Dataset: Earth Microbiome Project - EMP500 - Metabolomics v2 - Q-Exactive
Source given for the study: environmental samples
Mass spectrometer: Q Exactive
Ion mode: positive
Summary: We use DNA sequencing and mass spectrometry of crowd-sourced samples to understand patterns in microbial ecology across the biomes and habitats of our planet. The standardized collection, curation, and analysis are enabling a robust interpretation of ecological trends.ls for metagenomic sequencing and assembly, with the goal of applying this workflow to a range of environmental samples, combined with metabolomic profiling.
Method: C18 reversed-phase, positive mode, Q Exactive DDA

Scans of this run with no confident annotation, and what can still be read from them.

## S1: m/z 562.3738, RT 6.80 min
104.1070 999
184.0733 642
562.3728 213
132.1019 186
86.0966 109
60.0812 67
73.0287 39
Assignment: Ranked ion formulas (unconfirmed): C32H52NO7+ (92% of fragment height). Under C32H52NO7+: fragments: 132.1019 C6H14NO2+, 104.1070 C5H14NO+, 86.0966 C5H12N+, 60.0812 C3H10N+.

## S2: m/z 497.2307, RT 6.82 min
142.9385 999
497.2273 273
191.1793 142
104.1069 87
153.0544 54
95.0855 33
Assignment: By mass alone: 153.0544 C8H9O3+, 104.1069 C5H14NO+.

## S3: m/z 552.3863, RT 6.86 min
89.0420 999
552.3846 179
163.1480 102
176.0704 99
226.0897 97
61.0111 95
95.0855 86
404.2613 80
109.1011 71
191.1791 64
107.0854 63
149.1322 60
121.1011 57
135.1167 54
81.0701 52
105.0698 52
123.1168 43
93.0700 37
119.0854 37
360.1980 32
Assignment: Ranked ion formulas (unconfirmed): C35H54NO2S+ (100% of fragment height). By mass alone: 163.1480 C12H19+, 109.1011 C8H13+, 107.0854 C8H11+, 105.0698 C8H9+, 95.0855 C7H11+, 81.0701 C6H9+.

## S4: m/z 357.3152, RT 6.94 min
135.0803 999 C9H11O+
161.0961 812 C11H13O+ loss of C14H28
121.0647 635 C8H9O+
175.1117 406 C12H15O+ loss of C13H26
95.0491 330 C6H7O+
95.0855 286 C7H11+
147.0803 226 C10H11O+
81.0700 220 C6H9+
109.1012 214 C8H13+
137.0961 209 C9H13O+
145.1011 201 C11H13+
149.0961 198 C10H13O+
147.1167 193 C11H15+
93.0699 189 C7H9+
221.1169 173
107.0855 173 C8H11+
133.1010 163 C10H13+
121.1010 163
119.0854 163 C9H11+
105.0698 160 C8H9+
311.2002 151
357.3154 149 C25H41O+ precursor
Assignment: Ion formula probably C25H41O+. Estimated probability 0.55.
Chance of each structure for C25H40O [M+H]+: 0.15 CCCC=C(C)C1CCC2C3CC=C4CC(O)CCC4(C)C3CCC12C; 0.09 26,27-bisnor-22-dehydro-cholesterol, CCC=CC(C)C1CCC2C3CC=C4CC(O)CCC4(C)C3CCC12C; 0.08 CC(=CC(C)C)C1CCC2C3CC=C4CC(O)CCC4(C)C3CCC12C; 0.68 other

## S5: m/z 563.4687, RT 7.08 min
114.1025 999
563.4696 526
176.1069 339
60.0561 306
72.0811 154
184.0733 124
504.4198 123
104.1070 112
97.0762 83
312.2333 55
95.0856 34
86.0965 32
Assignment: Ranked ion formulas (unconfirmed): C36H59N4O+ (88% of fragment height). By mass alone: 114.1025 C5H12N3+, 104.1070 C5H14NO+, 97.0762 C5H9N2+, 72.0811 C4H10N+.

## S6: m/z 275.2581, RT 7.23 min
89.0597 999
57.0703 569 C4H9+
107.0702 532 C4H11O3+ loss of C12H24
71.0858 491 C5H11+
85.1012 289 C6H13+ loss of C10H22O3
109.1015 111 C8H13+ loss of C8H22O3
133.1015 79
123.0441 77
95.0857 75 C7H11+ loss of C9H24O3
93.0701 70 C7H9+ loss of C9H26O3
179.8075 59
105.0696 59
81.0702 58 C6H9+ loss of C10H26O3
249.0448 56
135.1175 54
226.0763 51
Assignment: Likely 2-(2-dodecoxyethoxy)ethanol, CCCCCCCCCCCCOCCOCCO or a close isomer (C16H34O3, [M+H]+). Likely class: Organooxygen compounds. Estimated probability 0.75.
Chance of each structure for C16H34O3 [M+H]+: 0.75 2-(2-dodecoxyethoxy)ethanol, CCCCCCCCCCCCOCCOCCO; 0.25 other

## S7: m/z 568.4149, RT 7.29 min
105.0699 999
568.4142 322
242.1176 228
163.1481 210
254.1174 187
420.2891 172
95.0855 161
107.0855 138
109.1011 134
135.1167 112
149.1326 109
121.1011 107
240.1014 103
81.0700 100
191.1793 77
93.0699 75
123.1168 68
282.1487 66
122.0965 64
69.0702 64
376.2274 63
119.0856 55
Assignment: Ranked ion formulas (unconfirmed): C39H54NO2+ (100% of fragment height). Under C39H54NO2+: fragments: 420.2891 C28H38NO2+, 376.2274 C25H30NO2+, 282.1487 C18H20NO2+, 254.1174 C16H16NO2+, 242.1176 C15H16NO2+, 240.1014 C15H14NO2+, 191.1793 C14H23+, 163.1481 C12H19+, 122.0965 C8H12N+, 119.0856 C9H11+, 109.1011 C8H13+, 107.0855 C8H11+, 105.0699 C8H9+, 95.0855 C7H11+, 93.0699 C7H9+, 81.0700 C6H9+, 69.0702 C5H9+.

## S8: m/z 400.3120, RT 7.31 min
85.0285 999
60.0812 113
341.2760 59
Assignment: By mass alone: 85.0285 C4H5O2+, 60.0812 C3H10N+.
